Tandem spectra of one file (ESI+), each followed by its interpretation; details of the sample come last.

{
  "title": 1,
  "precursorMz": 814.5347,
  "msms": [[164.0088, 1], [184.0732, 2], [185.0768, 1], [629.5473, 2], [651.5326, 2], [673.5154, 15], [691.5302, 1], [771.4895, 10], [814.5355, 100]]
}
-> Ion formula probably C45H78NNaO8P+. RT 6.9 min.

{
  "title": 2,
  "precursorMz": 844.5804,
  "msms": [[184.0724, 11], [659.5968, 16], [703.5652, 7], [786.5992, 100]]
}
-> Ion formula probably C49H83NO8P+. RT 7.1 min.

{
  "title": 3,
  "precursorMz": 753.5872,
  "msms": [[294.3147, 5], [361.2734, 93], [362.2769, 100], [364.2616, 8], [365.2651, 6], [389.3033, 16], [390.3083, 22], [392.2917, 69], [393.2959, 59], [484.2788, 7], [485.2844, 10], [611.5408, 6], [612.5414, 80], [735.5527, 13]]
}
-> Formula candidates: C43H82N2O6P+ (91% of fragment height). RT 7.2 min.

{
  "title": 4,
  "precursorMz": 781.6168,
  "msms": [[598.5527, 15], [638.5579, 11, "C37H78NNaO3P+"], [639.5632, 13], [640.5671, 100], [722.5394, 29]]
}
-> Likely the lipid SM 38:1;O2 (C43H87N2O6P, [M+Na]+). RT 7.3 min.

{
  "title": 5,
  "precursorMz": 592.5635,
  "msms": [[262.2523, 40, "C18H32N+"], [280.2645, 6, "C18H34NO+"], [290.2851, 14, "C20H36N+"], [556.5436, 9, "C38H70NO+ (loss of 2 H2O)"], [574.5538, 100, "C38H72NO2+ (loss of H2O)"], [592.5643, 23, "precursor"]]
}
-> A weak lead: Cer 38:2;O2, C38H73NO3, [M+H]+. RT 7.5 min.

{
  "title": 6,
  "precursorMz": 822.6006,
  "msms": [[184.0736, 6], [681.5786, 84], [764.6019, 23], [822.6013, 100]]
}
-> The ion is C47H85NO8P+. RT 7.5 min.

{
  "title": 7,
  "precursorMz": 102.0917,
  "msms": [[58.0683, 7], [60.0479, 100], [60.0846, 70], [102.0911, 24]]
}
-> Ion formula probably C5H12NO+. RT 7.8 min.

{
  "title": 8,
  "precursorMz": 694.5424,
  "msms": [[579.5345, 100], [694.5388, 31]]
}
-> Ion formula probably C37H77NO8P+. A better scan would help confirm this. RT 7.8 min.

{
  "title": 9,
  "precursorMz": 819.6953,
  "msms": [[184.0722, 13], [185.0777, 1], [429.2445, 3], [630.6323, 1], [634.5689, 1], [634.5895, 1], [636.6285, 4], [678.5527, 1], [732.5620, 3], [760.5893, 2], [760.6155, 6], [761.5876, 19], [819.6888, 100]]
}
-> Ion formula probably C46H96N2O7P+. RT 7.9 min.

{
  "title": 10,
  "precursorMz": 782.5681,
  "msms": [[146.9800, 1], [184.0729, 2], [391.3211, 4], [392.2906, 2], [577.5226, 2], [599.5003, 6], [641.5836, 11, "C41H78NaO3+"], [723.4877, 11], [723.5588, 1], [782.5704, 100, "precursor"]]
}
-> Ion formula probably C42H82NNaO8P+. RT 8.0 min.

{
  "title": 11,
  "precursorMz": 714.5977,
  "msms": [[287.2438, 3], [313.2677, 10], [313.2846, 7], [324.3212, 7], [368.3289, 10], [369.3369, 2, "C23H45O3+"], [393.2347, 3], [599.4857, 15, "C36H66NNaO4+•"], [599.5145, 15], [697.4528, 8], [697.4784, 2], [697.5126, 1], [714.6042, 100, "precursor"]]
}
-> Ion formula probably C43H81NNaO5+. This ion alone may not settle the call. RT 8.0 min.

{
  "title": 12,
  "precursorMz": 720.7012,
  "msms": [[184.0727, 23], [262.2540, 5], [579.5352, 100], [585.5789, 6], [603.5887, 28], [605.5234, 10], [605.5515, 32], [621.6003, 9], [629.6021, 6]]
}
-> Formula candidates: C50H90NO+ (61% of fragment height). If right, neutral C50H86O, [M+NH4]+. If C50H90NO+: fragment formulas: 621.6003 C44H77O+, 603.5887 C44H75+, 262.2540 C18H32N+. RT 8.1 min.

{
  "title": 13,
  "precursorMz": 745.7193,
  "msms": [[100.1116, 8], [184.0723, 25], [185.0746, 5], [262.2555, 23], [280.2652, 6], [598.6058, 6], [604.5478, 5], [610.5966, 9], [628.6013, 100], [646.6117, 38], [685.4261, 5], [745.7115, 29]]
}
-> Formula candidates: C48H93N2O3+ (50% of fragment height). By mass alone: 100.1116 C6H14N+. RT 8.1 min.

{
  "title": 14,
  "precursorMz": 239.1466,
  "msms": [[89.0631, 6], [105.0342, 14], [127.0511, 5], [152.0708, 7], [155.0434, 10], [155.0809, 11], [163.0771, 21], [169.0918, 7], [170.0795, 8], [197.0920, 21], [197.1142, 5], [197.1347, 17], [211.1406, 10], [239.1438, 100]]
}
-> No confident match or formula. RT 8.2 min.

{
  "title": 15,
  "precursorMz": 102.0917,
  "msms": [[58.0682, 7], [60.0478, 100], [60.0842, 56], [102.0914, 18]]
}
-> Ion formula probably C5H12NO+. RT 8.3 min.

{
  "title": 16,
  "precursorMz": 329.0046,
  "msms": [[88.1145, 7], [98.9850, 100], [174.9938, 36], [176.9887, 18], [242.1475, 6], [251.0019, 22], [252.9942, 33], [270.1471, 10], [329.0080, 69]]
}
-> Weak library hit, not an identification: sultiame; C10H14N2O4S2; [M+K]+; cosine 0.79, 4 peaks. RT 8.3 min.

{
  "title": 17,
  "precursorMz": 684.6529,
  "msms": [[88.1131, 14, "C5H14N+"], [264.2788, 1], [282.2824, 2], [294.2238, 1], [341.0144, 1], [413.2983, 2], [429.0989, 2], [439.3692, 2], [580.5366, 2], [624.5369, 1], [648.6251, 4, "C42H82NO3+ (loss of 2 H2O)"], [649.5434, 1], [666.6401, 24, "C42H84NO4+ (loss of H2O)"], [684.6472, 100, "precursor"]]
}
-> A weak lead: Cer 42:0;O4, C42H85NO5, [M+H]+. A better scan would help confirm this. RT 8.4 min.

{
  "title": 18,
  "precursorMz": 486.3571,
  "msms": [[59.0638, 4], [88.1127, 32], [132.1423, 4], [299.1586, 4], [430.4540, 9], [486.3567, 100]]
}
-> Formula candidates: C30H48NO4+ (39% of fragment height). By mass alone: 88.1127 C5H14N+. RT 8.5 min.

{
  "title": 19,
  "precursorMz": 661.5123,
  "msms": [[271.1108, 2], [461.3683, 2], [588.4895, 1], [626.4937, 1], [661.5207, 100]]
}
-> Ion formula probably C39H74KO5+. This ion alone may not settle the call. RT 8.5 min.

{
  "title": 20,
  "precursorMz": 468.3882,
  "msms": [[88.1131, 6], [89.0605, 6], [102.1253, 4], [133.0852, 9], [177.1191, 3], [239.1494, 3, "C10H23O6+"], [283.1764, 62, "C12H27O7+"], [451.3645, 22, "C24H51O7+ (loss of NH3)"], [468.3902, 100, "precursor"]]
}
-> [M+NH4]+ of C24H50O7; a weak lead is Hexaethylene glycol monododecyl ether, CCCCCCCCCCCCOCCOCCOCCOCCOCCOCCO or something close to it. Likely class: Organooxygen compounds. RT 8.5 min.
Chance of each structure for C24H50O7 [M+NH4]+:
Hexaethylene glycol monododecyl ether, CCCCCCCCCCCCOCCOCCOCCOCCOCCOCCO, p=0.27
CCCCCCCCCCC(C)OCCOCCOCCOCCOCCOCCO (in silico), p=0.04
CCCCCCCC(CCCC)OCCOCCOCCOCCOCCOCCO, p=0.03
something else, p=0.66

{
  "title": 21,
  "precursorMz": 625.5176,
  "msms": [[121.1082, 1], [133.0992, 1], [235.1026, 1], [247.2424, 1, "C18H31+"], [269.2294, 1], [339.2891, 12, "C21H39O3+"], [383.3333, 1, "C27H43O+"], [547.2902, 1], [607.3896, 1], [607.5618, 2], [623.5118, 2], [625.5177, 100, "precursor"]]
}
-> Ion formula probably C41H69O4+. Likely class: Glycerolipids. RT 9.2 min.

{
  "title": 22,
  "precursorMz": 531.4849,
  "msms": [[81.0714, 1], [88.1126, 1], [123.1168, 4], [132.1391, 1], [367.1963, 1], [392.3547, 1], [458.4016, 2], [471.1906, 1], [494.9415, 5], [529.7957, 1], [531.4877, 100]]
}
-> By mass alone: 132.1391 C7H18NO+, 123.1168 C9H15+, 88.1126 C5H14N+. RT 9.5 min.

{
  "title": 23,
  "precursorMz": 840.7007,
  "msms": [[449.3570, 6], [450.3640, 7], [495.4442, 26], [567.4413, 7, "C37H59O4+"], [623.5069, 8, "C41H67O4+"], [655.5612, 33, "C43H75O4+"], [699.5413, 5, "C43H73NO6+•"], [758.5172, 3], [763.5004, 19], [775.5436, 21], [782.5646, 10], [793.5529, 12], [823.6658, 3], [840.7028, 100, "precursor"]]
}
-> Ion formula probably C53H94NO6+. A better scan would help confirm this. RT 9.8 min.

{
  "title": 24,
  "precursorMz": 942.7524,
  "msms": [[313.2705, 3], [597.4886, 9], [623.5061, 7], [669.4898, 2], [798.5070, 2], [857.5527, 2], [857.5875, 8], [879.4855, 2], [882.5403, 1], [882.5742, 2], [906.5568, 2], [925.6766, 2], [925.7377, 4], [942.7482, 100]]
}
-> The ion is C61H100NO6+. RT 9.9 min.

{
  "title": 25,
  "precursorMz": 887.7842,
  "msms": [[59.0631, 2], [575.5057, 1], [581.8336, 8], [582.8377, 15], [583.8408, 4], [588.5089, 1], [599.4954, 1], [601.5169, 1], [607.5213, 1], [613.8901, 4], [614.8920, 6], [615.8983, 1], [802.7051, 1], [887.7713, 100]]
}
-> Ion formula probably C55H103N2O6+. This ion alone may not settle the call. RT 10.2 min.

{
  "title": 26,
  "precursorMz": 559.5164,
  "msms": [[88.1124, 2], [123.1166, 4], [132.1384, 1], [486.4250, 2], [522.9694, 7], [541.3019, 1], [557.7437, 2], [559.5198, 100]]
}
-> By mass alone: 132.1384 C7H18NO+, 123.1166 C9H15+, 88.1124 C5H14N+. RT 10.3 min.

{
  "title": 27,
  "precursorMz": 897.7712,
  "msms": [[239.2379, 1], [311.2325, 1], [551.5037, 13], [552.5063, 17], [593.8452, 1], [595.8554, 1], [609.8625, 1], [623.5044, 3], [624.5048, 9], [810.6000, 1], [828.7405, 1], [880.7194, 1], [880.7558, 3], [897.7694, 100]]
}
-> The ion is C57H102NO6+. What was isolated is the M+1 isotope of that ion. RT 10.3 min.

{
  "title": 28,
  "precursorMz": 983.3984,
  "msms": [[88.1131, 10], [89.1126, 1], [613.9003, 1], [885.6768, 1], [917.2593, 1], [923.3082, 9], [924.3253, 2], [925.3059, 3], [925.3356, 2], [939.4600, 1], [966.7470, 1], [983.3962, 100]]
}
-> Losses from the precursor: C3H9N to 924.3253. By mass alone: 88.1131 C5H14N+. RT 10.5 min.

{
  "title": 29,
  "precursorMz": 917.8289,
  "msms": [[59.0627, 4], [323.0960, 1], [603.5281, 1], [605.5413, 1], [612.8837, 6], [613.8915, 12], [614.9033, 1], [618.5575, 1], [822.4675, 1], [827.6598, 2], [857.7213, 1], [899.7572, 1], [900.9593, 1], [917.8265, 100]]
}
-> Ion formula probably C58H110NO6+. What was isolated is the M+1 isotope of that ion. RT 10.6 min.

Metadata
Run type: pooled QC
Data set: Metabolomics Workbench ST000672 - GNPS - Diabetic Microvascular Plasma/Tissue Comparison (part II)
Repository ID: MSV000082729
